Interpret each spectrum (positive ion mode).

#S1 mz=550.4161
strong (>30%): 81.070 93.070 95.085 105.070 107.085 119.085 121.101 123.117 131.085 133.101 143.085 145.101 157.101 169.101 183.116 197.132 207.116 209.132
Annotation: Low-mass fragments fit 123.117 C9H15+, 119.085 C9H11+, 93.070 C7H9+. RT 11.9 min.

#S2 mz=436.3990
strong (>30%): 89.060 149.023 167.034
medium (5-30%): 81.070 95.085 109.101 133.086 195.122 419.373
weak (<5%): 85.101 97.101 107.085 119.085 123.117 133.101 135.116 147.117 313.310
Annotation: Assigned ions: 419.373 C24H51O5+, 95.085 C7H11+. Ion C24H54NO5+, likely [M+NH4]+ of C24H50O5; structure open. RT 11.9 min.

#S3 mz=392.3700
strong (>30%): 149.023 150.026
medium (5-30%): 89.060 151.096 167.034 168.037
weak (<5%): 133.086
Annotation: Low-mass fragments fit 151.096 C6H15O4+, 89.060 C4H9O2+. RT 11.9 min.

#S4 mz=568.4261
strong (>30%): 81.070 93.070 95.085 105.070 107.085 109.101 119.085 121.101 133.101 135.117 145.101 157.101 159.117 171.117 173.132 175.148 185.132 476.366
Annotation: Ranked ion formulas (unconfirmed): C38H54N3O+ (score 0.09, explains 95%). Low-mass fragments fit 173.132 C13H17+, 119.085 C9H11+, 95.085 C7H11+. RT 11.9 min.

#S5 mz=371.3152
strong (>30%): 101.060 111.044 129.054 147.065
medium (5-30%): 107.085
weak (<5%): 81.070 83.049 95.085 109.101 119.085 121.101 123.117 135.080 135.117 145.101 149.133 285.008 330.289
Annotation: [M+H]+ of C22H42O4, probably Di(2-ethylhexyl) adipate, CCCCC(CC)COC(=O)CCCCC(=O)OCC(CC)CCCC. RT 11.9 min.
Ranked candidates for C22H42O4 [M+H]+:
  Di(2-ethylhexyl) adipate, CCCCC(CC)COC(=O)CCCCC(=O)OCC(CC)CCCC: 0.85
  not listed: 0.15

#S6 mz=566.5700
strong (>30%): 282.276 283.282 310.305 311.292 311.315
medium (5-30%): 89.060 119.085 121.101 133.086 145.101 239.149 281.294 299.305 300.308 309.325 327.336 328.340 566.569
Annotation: Composition C36H73N2O2+; not identified further. The selected precursor is its M+1 isotope peak. RT 11.9 min.

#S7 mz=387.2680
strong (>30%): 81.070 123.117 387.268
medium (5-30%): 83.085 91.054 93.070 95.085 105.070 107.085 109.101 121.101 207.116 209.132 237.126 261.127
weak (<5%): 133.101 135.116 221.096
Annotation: Ranked ion formulas (unconfirmed): C28H35O+ (score 0.90, explains 100%). Assuming C28H35O+: fragment formulas: 123.117 C9H15+, 105.070 C8H9+, 95.085 C7H11+, 81.070 C6H9+. RT 11.9 min.

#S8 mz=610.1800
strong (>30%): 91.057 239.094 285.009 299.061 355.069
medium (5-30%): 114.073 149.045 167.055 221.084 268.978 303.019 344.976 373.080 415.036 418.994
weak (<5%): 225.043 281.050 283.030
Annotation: Likely siloxane background ion. RT 11.9 min.

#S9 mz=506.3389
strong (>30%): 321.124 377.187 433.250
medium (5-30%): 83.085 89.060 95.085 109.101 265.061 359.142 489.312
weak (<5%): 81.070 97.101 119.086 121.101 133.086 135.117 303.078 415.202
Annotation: Tentatively bis(2,4-ditert-butylphenyl) methyl phosphate, COP(=O)(Oc1ccc(C(C)(C)C)cc1C(C)(C)C)Oc1ccc(C(C)(C)C)cc1C(C)(C)C (C29H45O4P, [M+NH4]+). RT 11.9 min.
Ranked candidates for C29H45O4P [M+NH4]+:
  bis(2,4-ditert-butylphenyl) methyl phosphate, COP(=O)(Oc1ccc(C(C)(C)C)cc1C(C)(C)C)Oc1ccc(C(C)(C)C)cc1C(C)(C)C: 0.62
  not listed: 0.38

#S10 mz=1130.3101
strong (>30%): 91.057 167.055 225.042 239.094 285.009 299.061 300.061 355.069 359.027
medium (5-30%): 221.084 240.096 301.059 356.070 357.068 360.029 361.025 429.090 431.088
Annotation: Likely siloxane background ion. RT 11.9 min.

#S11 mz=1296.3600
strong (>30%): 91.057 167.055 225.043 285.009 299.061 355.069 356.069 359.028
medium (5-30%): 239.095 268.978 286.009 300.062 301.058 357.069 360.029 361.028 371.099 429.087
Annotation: Likely siloxane background ion. RT 11.9 min.

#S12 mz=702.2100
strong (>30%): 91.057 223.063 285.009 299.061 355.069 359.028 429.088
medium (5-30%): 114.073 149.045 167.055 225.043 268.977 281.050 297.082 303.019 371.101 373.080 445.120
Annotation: Likely siloxane background ion. RT 12.0 min.

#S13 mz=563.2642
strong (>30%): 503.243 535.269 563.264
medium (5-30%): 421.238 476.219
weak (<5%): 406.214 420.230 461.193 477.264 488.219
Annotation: Fragment formulas: 535.269 C33H35N4O3+, 503.243 C32H31N4O2+, 421.238 C28H29N4+. Best ion formula, uncertain: C34H35N4O4+. RT 12.0 min.
Ranked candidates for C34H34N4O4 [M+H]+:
  C=CC1=C(C)c2cc3[nH]c(cc4nc(cc5[nH]c(cc1n2)c(C)c5CCC(=O)O)C(CCOC=O)=C4C)c(C)c3C=C: 0.20
  not listed: 0.80

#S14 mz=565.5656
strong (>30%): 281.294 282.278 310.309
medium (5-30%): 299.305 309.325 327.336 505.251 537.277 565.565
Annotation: [M+H]+ of C36H72N2O2; probably N-[2-(hexadecanoylamino)ethyl]octadecanamide, CCCCCCCCCCCCCCCCCC(=O)NCCNC(=O)CCCCCCCCCCCCCCC or a near isomer. RT 12.0 min.
Ranked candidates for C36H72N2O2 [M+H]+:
  N-[2-(hexadecanoylamino)ethyl]octadecanamide, CCCCCCCCCCCCCCCCCC(=O)NCCNC(=O)CCCCCCCCCCCCCCC: 0.73
  not listed: 0.27

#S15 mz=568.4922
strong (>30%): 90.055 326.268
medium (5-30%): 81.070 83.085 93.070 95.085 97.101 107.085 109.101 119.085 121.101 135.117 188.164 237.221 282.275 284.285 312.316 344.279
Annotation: Ion C34H66NO5+, likely [M+H]+ of C34H65NO5; structure open. Likely class: Carboxylic acids and derivatives. RT 12.0 min.
Ranked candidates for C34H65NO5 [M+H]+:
  COC(=O)CNC(=O)CC(CCCCCCCCCCC(C)C)OC(=O)CCCCCCCCCCCC(C)C (in silico): 0.08
  CCCCCCCCCCCCCC(CC(=O)NCC(=O)OC)OC(=O)CCCCCCCCCCCC(C)C (in silico): 0.07
  not listed: 0.85

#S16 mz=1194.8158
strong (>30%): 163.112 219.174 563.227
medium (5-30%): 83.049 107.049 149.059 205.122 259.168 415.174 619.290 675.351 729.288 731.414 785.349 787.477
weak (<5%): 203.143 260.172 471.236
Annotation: [M+NH4]+ of C73H108O12, probably Antioxidant 1010, CC(C)(C)c1cc(CCC(=O)OCC(COC(=O)CCc2cc(C(C)(C)C)c(O)c(C(C)(C)C)c2)(COC(=O)CCc2cc(C(C)(C)C)c(O)c(C(C)(C)C)c2)COC(=O)CCc2cc(C(C)(C)C)c(O)c(C(C)(C)C)c2)cc(C(C)(C)C)c1O. RT 12.0 min.
Ranked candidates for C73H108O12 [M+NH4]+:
  Antioxidant 1010, CC(C)(C)c1cc(CCC(=O)OCC(COC(=O)CCc2cc(C(C)(C)C)c(O)c(C(C)(C)C)c2)(COC(=O)CCc2cc(C(C)(C)C)c(O)c(C(C)(C)C)c2)COC(=O)CCc2cc(C(C)(C)C)c(O)c(C(C)(C)C)c2)cc(C(C)(C)C)c1O: 0.85
  not listed: 0.15

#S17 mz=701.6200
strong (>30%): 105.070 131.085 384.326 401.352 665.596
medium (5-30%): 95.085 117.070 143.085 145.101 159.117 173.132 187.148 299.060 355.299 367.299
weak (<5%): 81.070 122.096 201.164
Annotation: [M+H]+ of C44H80N2O4; a weak lead is CCCCCCC(O)CCCCCCCCCCC(=O)NCc1cccc(CNC(=O)CCCCCCCCCCC(O)CCCCCC)c1 or something close to it. RT 12.1 min.
Ranked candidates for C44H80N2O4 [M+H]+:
  CCCCCCC(O)CCCCCCCCCCC(=O)NCc1cccc(CNC(=O)CCCCCCCCCCC(O)CCCCCC)c1: 0.53
  not listed: 0.47

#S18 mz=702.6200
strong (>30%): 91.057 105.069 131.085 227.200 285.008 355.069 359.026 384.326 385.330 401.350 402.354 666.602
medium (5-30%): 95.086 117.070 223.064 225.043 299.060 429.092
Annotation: Low-mass fragments fit 131.085 C10H11+, 117.070 C9H9+, 105.069 C8H9+. RT 12.1 min.

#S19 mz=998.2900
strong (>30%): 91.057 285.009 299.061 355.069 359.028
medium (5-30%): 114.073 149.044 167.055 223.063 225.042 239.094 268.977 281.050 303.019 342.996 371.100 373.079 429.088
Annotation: Likely siloxane background ion. RT 12.1 min.

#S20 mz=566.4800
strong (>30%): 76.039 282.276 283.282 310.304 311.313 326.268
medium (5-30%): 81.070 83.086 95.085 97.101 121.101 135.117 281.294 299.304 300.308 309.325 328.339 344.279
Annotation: Low-mass fragments fit 135.117 C10H15+, 81.070 C6H9+, 76.039 C2H6NO2+. RT 12.1 min.

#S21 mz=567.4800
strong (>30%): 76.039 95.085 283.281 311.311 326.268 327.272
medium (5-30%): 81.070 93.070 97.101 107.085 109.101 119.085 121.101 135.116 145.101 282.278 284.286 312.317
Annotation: Best ion formula, uncertain: C34H64NO5+. The selected precursor is its M+1 isotope peak. RT 12.1 min.

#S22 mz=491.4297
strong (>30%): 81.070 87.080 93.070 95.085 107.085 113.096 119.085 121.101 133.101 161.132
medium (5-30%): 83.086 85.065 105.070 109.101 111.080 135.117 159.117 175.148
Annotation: Ranked ion formulas (unconfirmed): C28H59O6+ (score 0.77, explains 100%). Top candidate: [M+H]+ of C28H58O6. Low-mass fragments fit 95.085 C7H11+, 87.080 C5H11O+, 81.070 C6H9+. RT 12.1 min.

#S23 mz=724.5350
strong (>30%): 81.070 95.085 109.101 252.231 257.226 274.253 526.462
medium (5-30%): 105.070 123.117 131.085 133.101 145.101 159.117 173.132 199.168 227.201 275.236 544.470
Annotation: Probably HexCer 35:4;O3, C41H73NO9, as [M+H]+. RT 12.1 min.

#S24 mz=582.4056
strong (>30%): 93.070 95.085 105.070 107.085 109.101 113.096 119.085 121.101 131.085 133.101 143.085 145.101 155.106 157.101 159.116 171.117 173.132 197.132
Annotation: Ranked ion formulas (unconfirmed): C36H57NO3P+ (score 0.08, explains 100%). Low-mass fragments fit 155.106 C9H15O2+, 119.085 C9H11+, 113.096 C7H13O+. RT 12.2 min.

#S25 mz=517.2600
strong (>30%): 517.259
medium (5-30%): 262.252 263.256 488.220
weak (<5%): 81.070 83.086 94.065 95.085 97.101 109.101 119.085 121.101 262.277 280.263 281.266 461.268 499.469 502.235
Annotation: Peaks explained: 461.268 C31H33N4+, 109.101 C8H13+, 83.086 C6H11+. Best ion formula, uncertain: C33H33N4O2+. RT 12.2 min.
